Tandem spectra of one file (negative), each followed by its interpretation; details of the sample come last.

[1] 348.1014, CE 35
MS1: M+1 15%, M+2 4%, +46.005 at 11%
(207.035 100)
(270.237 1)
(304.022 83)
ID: [M-H]- of C16H19N3O4S; a weak lead is Ampicillin, CC1(C)SC2C(NC(=O)C(N)c3ccccc3)C(=O)N2C1C(=O)O or something close to it. A better scan would help confirm this. Retention time: 32.9 min.
Ranked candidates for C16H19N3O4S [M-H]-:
  Ampicillin, CC1(C)SC2C(NC(=O)C(N)c3ccccc3)C(=O)N2C1C(=O)O 0.54
  Penicillin T, CC1(C)SC2C(NC(=O)Cc3ccc(N)cc3)C(=O)N2C1C(=O)O 0.04
  something else 0.42

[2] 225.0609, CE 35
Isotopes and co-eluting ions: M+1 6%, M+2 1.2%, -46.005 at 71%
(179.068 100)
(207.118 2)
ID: Best ion formula, uncertain: C7H13O8-. Some main peaks are unassigned, so the spectrum may be mixed. Retention time: 33.0 min.

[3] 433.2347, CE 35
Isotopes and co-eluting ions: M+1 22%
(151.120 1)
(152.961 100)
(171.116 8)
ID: Best ion formula, uncertain: C21H38O7P-. A better scan would help confirm this. Some main peaks are unassigned, so the spectrum may be mixed. Retention time: 33.0 min.

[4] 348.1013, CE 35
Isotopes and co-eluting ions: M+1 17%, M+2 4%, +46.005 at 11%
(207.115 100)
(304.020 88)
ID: [M-H]- of C16H19N3O4S; a weak lead is Ampicillin, CC1(C)SC2C(NC(=O)C(N)c3ccccc3)C(=O)N2C1C(=O)O or something close to it. A better scan would help confirm this. Retention time: 33.0 min.
Peaks:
  207.115 C11H15N2O2-
Ranked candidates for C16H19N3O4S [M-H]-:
  Ampicillin, CC1(C)SC2C(NC(=O)C(N)c3ccccc3)C(=O)N2C1C(=O)O 0.54
  Penicillin T, CC1(C)SC2C(NC(=O)Cc3ccc(N)cc3)C(=O)N2C1C(=O)O 0.04
  something else 0.42

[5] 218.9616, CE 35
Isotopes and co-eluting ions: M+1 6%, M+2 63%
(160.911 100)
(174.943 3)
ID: Composition C8H5Cl2O3-; not identified further. A better scan would help confirm this. Some main peaks are unassigned, so the spectrum may be mixed. Retention time: 33.0 min.

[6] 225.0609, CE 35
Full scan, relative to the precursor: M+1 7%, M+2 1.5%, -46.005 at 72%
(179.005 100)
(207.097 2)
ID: Best ion formula, uncertain: C7H13O8-. Some main peaks are unassigned, so the spectrum may be mixed. Retention time: 33.0 min.

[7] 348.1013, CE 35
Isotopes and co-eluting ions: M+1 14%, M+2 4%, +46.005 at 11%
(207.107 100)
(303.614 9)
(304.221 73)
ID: [M-H]- of C16H19N3O4S; a weak lead is Ampicillin, CC1(C)SC2C(NC(=O)C(N)c3ccccc3)C(=O)N2C1C(=O)O or something close to it. A better scan would help confirm this. Retention time: 33.0 min.
Ranked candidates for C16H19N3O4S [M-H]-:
  Ampicillin, CC1(C)SC2C(NC(=O)C(N)c3ccccc3)C(=O)N2C1C(=O)O 0.54
  Penicillin T, CC1(C)SC2C(NC(=O)Cc3ccc(N)cc3)C(=O)N2C1C(=O)O 0.04
  something else 0.42

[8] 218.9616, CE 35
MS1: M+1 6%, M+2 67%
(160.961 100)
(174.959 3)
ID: Composition C8H5Cl2O3-; not identified further. A better scan would help confirm this. Some main peaks are unassigned, so the spectrum may be mixed. Retention time: 33.0 min.

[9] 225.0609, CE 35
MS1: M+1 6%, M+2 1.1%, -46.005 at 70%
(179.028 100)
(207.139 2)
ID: Best ion formula, uncertain: C7H13O8-. A better scan would help confirm this. Some main peaks are unassigned, so the spectrum may be mixed. Retention time: 33.0 min.

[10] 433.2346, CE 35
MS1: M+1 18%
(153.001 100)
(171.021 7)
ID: Best ion formula, uncertain: C21H38O7P-. A better scan would help confirm this. Some main peaks are unassigned, so the spectrum may be mixed. Retention time: 33.0 min.

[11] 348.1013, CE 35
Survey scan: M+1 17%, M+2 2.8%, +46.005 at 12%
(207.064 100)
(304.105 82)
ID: [M-H]- of C16H19N3O4S; a weak lead is Ampicillin, CC1(C)SC2C(NC(=O)C(N)c3ccccc3)C(=O)N2C1C(=O)O or something close to it. A better scan would help confirm this. Retention time: 33.0 min.
Ranked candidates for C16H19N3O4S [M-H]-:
  Ampicillin, CC1(C)SC2C(NC(=O)C(N)c3ccccc3)C(=O)N2C1C(=O)O 0.54
  Penicillin T, CC1(C)SC2C(NC(=O)Cc3ccc(N)cc3)C(=O)N2C1C(=O)O 0.04
  something else 0.42

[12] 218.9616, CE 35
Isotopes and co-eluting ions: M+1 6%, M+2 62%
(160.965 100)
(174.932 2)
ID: Best ion formula, uncertain: C8H5Cl2O3-. Some main peaks are unassigned, so the spectrum may be mixed. Retention time: 33.0 min.

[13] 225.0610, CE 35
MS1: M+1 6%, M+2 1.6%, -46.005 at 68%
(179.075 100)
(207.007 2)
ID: Best ion formula, uncertain: C7H13O8-. A better scan would help confirm this. Some main peaks are unassigned, so the spectrum may be mixed. Retention time: 33.0 min.

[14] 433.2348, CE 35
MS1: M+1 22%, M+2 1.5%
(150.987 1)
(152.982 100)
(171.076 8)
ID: Best ion formula, uncertain: C21H38O7P-. A better scan would help confirm this. Retention time: 33.0 min.

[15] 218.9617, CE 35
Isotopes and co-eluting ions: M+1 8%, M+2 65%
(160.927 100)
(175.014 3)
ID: Best ion formula, uncertain: C8H5Cl2O3-. Some main peaks are unassigned, so the spectrum may be mixed. Retention time: 33.1 min.

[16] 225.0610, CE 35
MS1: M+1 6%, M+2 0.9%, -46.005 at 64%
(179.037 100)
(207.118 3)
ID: Best ion formula, uncertain: C7H13O8-. Some main peaks are unassigned, so the spectrum may be mixed. Retention time: 33.1 min.

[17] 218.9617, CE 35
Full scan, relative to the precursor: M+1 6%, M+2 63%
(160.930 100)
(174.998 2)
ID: Best ion formula, uncertain: C8H5Cl2O3-. A better scan would help confirm this. Some main peaks are unassigned, so the spectrum may be mixed. Retention time: 33.1 min.

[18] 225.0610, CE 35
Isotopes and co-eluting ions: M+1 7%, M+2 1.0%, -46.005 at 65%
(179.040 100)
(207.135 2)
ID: Best ion formula, uncertain: C7H13O8-. A better scan would help confirm this. Some main peaks are unassigned, so the spectrum may be mixed. Retention time: 33.1 min.

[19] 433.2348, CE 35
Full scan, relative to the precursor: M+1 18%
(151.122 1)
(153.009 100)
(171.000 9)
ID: Best ion formula, uncertain: C21H38O7P-. A better scan would help confirm this. Some main peaks are unassigned, so the spectrum may be mixed. Retention time: 33.1 min.

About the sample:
Listed for the study as a whole: Jatropha curcas, blank sample
Mass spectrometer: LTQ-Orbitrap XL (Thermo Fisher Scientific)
Sample: dev stage: stage 2; isolate: KDRI2022_SE15_JC0002; tissue: fruit; organism: Jatropha curcas
Project: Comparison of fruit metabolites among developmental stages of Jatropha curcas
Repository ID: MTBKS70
